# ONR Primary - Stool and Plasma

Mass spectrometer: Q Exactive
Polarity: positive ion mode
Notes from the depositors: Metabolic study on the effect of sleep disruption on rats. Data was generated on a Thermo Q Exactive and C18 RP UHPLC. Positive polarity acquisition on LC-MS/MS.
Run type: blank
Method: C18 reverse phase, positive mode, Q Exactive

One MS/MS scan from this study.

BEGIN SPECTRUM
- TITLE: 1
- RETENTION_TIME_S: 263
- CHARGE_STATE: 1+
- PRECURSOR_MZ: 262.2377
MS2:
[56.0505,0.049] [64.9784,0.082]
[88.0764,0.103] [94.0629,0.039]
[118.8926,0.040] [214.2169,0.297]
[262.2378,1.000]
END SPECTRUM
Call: Ion formula probably C14H32NO3+.
Peaks:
  m/z 262.2378 C14H32NO3+ (precursor)
  m/z 214.2169 C13H28NO+ (loss of CH4O2)
  m/z 88.0764 C4H10NO+
  m/z 56.0505 C3H6N+
Chance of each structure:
  0.14 2-[3,3-dibutoxypropyl(methyl)amino]ethanol, CCCCOC(CCN(C)CCO)OCCCC as [M+H]+
  0.03 methyl 13-hydroxytridecanoate, COC(=O)CCCCCCCCCCCCO as [M+NH4]+
  0.83 other
